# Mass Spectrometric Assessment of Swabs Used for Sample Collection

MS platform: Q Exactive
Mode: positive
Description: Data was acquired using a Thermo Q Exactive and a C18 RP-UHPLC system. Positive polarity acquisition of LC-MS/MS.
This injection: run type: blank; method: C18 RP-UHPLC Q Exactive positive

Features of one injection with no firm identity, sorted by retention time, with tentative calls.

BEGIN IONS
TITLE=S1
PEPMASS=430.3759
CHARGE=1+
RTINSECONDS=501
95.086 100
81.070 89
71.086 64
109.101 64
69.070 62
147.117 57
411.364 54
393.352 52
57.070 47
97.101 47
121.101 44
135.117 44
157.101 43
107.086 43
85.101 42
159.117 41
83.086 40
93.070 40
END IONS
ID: Ion formula probably C29H49O2+. The selected precursor is its M+1 isotope peak. Estimated probability 0.86.

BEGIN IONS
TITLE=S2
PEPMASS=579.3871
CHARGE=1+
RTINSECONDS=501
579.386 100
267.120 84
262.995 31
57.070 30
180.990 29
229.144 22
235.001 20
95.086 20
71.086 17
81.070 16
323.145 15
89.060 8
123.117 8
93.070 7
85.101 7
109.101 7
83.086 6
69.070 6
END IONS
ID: Ion formula probably C31H56NaO8+.
Annotated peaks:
- 579.386: C31H56NaO8+ precursor
- 267.120: C12H20NaO5+
- 229.144: C12H21O4+
- 123.117: C9H15+
- 109.101: C8H13+
- 95.086: C7H11+
- 93.070: C7H9+
- 85.101: C6H13+
- 83.086: C6H11+
- 81.070: C6H9+
- 71.086: C5H11+
- 69.070: C5H9+
- 57.070: C4H9+

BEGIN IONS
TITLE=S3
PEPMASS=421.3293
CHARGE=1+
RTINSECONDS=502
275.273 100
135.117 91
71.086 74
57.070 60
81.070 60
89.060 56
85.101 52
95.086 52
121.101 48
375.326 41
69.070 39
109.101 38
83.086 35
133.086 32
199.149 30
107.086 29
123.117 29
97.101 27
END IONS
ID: Ion formula probably C26H45O4+. A better scan would help confirm this. Estimated probability 0.75.
Annotated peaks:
- 375.326: C25H43O2+ loss of CH2O2
- 275.273: C20H35+ loss of C6H10O4
- 199.149: C15H19+
- 135.117: C10H15+
- 123.117: C9H15+
- 109.101: C8H13+
- 107.086: C8H11+
- 97.101: C7H13+
- 95.086: C7H11+
- 85.101: C6H13+
- 83.086: C6H11+
- 81.070: C6H9+
- 71.086: C5H11+
- 69.070: C5H9+
- 57.070: C4H9+

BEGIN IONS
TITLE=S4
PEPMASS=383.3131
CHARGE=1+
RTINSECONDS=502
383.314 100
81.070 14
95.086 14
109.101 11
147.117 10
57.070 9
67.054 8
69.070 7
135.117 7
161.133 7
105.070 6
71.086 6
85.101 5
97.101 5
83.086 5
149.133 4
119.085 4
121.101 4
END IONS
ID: Ion C23H43O4+, likely [M+H]+ of C23H42O4; structure open. Estimated probability 0.72.
Annotated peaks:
- 383.314: C23H43O4+ precursor
- 161.133: C12H17+
- 149.133: C11H17+
- 147.117: C11H15+
- 135.117: C10H15+
- 119.085: C9H11+
- 109.101: C8H13+
- 105.070: C8H9+
- 97.101: C7H13+
- 95.086: C7H11+
- 85.101: C6H13+
- 83.086: C6H11+
- 81.070: C6H9+
- 71.086: C5H11+
- 69.070: C5H9+
- 67.054: C5H7+
- 57.070: C4H9+

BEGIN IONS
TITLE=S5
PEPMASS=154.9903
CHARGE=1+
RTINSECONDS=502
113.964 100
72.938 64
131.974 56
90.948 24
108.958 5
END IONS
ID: Likely inorganic or metal-containing ion. Estimated probability 0.80.

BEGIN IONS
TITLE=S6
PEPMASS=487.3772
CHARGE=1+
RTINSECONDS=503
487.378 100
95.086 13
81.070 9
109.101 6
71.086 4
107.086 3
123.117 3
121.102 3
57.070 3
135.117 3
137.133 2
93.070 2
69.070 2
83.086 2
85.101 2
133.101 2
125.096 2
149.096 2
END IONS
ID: Ion formula probably C31H51O4+. Estimated probability 0.61.
Annotated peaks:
- 487.378: C31H51O4+ precursor
- 149.096: C10H13O+
- 137.133: C10H17+
- 135.117: C10H15+
- 123.117: C9H15+
- 109.101: C8H13+
- 107.086: C8H11+
- 95.086: C7H11+
- 93.070: C7H9+
- 85.101: C6H13+
- 83.086: C6H11+
- 81.070: C6H9+
- 71.086: C5H11+
- 69.070: C5H9+
- 57.070: C4H9+

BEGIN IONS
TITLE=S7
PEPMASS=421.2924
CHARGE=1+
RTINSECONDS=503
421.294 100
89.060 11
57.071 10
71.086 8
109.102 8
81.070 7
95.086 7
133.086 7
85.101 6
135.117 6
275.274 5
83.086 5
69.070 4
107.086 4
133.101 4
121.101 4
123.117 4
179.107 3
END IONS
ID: Tentatively the lipid MG 20:2;O (C23H42O5, [M+Na]+). Estimated probability 0.55.
Annotated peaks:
- 421.294: C23H42NaO5+ precursor
- 275.274: C20H35+ loss of C3H7NaO5
- 179.107: C11H15O2+
- 135.117: C10H15+
- 123.117: C9H15+
- 109.102: C8H13+
- 107.086: C8H11+
- 95.086: C7H11+
- 85.101: C6H13+
- 83.086: C6H11+
- 81.070: C6H9+
- 71.086: C5H11+
- 69.070: C5H9+
- 57.071: C4H9+

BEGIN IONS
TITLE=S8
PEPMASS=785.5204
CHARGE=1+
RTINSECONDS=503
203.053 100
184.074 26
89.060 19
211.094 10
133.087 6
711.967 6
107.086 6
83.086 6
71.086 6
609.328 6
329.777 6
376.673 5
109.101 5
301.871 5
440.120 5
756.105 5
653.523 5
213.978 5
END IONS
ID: By mass alone: 109.101 C8H13+, 107.086 C8H11+, 89.060 C4H9O2+, 83.086 C6H11+, 71.086 C5H11+.
